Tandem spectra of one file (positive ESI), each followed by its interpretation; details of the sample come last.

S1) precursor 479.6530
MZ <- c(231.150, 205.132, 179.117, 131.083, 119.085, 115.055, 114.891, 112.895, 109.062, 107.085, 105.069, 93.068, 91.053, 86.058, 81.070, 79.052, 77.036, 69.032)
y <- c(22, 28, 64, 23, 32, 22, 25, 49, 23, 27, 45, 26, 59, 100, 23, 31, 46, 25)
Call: By mass alone: 115.055 C9H7+, 81.070 C6H9+. Elutes at 6.4 min.

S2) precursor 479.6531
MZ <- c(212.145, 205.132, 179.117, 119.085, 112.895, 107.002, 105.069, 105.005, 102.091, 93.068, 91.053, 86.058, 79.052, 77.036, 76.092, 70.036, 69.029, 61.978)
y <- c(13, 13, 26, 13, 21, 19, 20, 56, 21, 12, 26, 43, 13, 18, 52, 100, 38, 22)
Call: By mass alone: 102.091 C5H12NO+. Elutes at 6.3 min.

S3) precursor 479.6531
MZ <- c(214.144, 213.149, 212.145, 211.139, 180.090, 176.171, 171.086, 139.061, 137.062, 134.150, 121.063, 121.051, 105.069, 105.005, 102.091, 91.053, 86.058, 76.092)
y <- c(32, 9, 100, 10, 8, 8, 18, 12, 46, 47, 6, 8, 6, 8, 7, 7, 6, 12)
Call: By mass alone: 121.051 C5H5N4+, 102.091 C5H12NO+. Elutes at 6.4 min.

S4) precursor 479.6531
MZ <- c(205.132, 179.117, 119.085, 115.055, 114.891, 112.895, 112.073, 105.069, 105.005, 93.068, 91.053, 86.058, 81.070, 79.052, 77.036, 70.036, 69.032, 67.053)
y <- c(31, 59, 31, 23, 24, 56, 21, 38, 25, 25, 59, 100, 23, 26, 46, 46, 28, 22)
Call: By mass alone: 115.055 C9H7+, 81.070 C6H9+. Elutes at 6.4 min.

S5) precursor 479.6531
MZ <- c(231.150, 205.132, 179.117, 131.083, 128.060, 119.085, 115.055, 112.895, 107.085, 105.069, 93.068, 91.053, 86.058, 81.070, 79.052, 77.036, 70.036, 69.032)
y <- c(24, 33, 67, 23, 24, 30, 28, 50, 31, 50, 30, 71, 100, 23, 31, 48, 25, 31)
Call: By mass alone: 115.055 C9H7+, 81.070 C6H9+. Elutes at 6.4 min.

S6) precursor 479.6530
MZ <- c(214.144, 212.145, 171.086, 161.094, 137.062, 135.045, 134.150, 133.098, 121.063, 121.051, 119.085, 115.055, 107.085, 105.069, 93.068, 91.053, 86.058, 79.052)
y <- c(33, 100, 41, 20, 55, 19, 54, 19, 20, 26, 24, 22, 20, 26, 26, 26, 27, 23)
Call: By mass alone: 121.051 C5H5N4+, 115.055 C9H7+. Elutes at 6.4 min.

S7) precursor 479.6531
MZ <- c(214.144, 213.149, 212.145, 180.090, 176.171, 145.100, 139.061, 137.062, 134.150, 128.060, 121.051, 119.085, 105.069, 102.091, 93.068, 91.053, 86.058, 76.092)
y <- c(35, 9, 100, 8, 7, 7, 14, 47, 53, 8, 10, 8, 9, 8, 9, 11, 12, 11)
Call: By mass alone: 121.051 C5H5N4+, 102.091 C5H12NO+. Elutes at 6.3 min.

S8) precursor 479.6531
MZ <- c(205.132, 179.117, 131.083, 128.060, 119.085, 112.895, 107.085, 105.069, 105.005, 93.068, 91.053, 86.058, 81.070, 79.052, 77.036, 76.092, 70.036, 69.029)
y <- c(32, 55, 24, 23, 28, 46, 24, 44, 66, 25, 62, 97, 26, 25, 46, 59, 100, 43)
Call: By mass alone: 81.070 C6H9+. Elutes at 6.3 min.

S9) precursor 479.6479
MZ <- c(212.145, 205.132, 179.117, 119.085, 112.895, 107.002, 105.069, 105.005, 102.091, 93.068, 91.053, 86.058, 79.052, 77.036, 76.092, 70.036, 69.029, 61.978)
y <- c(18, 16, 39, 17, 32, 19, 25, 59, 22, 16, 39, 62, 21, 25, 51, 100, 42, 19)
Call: By mass alone: 102.091 C5H12NO+. Elutes at 6.3 min.

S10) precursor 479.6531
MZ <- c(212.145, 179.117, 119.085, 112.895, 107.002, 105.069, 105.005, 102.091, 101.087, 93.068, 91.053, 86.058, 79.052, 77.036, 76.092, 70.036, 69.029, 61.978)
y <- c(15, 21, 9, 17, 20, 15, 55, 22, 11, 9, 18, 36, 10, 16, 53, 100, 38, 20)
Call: By mass alone: 102.091 C5H12NO+. Elutes at 6.3 min.

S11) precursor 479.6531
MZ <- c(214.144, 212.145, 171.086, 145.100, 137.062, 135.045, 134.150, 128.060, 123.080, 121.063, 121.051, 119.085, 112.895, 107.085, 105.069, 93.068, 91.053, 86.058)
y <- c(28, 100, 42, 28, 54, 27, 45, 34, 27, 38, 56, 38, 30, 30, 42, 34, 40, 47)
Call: By mass alone: 123.080 C8H11O+, 121.051 C5H5N4+. Elutes at 6.4 min.

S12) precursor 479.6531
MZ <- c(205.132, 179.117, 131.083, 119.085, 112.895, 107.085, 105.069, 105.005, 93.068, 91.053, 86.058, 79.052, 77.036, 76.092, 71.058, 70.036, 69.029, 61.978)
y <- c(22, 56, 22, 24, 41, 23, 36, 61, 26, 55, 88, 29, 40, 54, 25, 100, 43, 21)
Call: No confident match or formula. Elutes at 6.4 min.

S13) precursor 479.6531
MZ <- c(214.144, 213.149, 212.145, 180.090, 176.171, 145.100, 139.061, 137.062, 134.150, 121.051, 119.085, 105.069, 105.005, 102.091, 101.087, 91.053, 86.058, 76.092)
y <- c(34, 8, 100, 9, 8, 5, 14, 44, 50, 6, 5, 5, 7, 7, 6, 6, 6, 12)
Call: By mass alone: 121.051 C5H5N4+, 102.091 C5H12NO+. Elutes at 6.3 min.

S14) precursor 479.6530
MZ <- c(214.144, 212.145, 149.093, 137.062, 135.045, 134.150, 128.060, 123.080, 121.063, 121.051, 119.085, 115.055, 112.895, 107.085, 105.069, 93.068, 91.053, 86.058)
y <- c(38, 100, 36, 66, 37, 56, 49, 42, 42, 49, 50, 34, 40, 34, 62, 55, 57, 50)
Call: By mass alone: 123.080 C8H11O+, 121.051 C5H5N4+, 115.055 C9H7+. Elutes at 6.4 min.

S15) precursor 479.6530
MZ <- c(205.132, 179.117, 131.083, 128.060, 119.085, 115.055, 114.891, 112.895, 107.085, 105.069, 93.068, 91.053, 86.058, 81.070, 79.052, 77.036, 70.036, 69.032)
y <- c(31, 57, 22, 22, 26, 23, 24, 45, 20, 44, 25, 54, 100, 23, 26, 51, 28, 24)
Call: By mass alone: 115.055 C9H7+, 81.070 C6H9+. Elutes at 6.4 min.

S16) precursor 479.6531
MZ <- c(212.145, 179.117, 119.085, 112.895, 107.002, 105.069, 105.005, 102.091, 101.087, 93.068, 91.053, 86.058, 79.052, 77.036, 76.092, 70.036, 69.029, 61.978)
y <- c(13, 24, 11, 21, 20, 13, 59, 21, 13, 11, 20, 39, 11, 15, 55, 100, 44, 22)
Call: By mass alone: 102.091 C5H12NO+. Elutes at 6.3 min.

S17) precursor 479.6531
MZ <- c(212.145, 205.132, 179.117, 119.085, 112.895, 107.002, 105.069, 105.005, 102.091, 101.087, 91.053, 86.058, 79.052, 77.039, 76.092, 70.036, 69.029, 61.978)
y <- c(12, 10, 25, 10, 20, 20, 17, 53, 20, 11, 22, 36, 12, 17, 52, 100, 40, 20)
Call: By mass alone: 102.091 C5H12NO+, 77.039 C6H5+. Elutes at 6.3 min.

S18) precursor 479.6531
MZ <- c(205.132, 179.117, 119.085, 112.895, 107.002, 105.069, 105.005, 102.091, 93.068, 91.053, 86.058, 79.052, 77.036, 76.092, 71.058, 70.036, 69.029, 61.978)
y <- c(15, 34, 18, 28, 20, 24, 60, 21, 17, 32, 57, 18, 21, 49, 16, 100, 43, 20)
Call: By mass alone: 102.091 C5H12NO+. Elutes at 6.4 min.

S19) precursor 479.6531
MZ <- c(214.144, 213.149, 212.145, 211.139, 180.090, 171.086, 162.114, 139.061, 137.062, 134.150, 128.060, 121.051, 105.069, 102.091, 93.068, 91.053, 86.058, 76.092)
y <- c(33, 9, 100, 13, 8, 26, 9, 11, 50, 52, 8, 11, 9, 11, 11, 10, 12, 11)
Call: By mass alone: 121.051 C5H5N4+, 102.091 C5H12NO+. Elutes at 6.4 min.

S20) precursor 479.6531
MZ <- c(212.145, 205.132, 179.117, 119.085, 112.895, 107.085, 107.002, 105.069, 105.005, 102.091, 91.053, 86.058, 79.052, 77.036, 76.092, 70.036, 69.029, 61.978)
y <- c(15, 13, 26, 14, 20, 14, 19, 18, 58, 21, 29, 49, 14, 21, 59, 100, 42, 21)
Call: By mass alone: 102.091 C5H12NO+. Elutes at 6.3 min.

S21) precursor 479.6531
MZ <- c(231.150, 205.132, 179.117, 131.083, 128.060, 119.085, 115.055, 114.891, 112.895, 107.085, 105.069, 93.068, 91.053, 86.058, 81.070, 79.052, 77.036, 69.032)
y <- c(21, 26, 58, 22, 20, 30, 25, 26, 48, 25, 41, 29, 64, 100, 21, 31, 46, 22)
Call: By mass alone: 115.055 C9H7+, 81.070 C6H9+. Elutes at 6.4 min.

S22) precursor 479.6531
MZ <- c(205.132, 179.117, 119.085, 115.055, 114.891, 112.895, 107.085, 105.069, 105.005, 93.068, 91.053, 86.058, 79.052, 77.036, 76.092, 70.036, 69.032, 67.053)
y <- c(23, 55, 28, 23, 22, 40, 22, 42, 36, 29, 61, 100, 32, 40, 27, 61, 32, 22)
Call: By mass alone: 115.055 C9H7+. Elutes at 6.3 min.

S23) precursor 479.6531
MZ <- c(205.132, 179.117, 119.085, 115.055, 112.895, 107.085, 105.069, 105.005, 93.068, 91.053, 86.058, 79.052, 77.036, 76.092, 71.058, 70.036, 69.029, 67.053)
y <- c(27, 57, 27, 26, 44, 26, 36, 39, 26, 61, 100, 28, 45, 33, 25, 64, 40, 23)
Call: By mass alone: 115.055 C9H7+. Elutes at 6.4 min.

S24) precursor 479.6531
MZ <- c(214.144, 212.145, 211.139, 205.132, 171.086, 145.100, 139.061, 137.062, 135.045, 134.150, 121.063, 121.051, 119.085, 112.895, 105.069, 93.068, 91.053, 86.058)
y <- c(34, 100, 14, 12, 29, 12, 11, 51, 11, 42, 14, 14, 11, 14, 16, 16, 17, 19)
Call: By mass alone: 121.051 C5H5N4+. Elutes at 6.4 min.

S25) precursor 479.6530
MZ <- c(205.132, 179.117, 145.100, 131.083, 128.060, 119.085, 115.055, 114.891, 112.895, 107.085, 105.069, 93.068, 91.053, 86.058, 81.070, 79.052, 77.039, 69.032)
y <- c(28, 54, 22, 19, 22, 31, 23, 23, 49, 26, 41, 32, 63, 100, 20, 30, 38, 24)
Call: By mass alone: 115.055 C9H7+, 81.070 C6H9+, 77.039 C6H5+. Elutes at 6.4 min.

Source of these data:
Species named by the depositors: Water
Material: drinking water passive sampler extract
Method: in-house method, reversed-phase LC-HRMS
Accession: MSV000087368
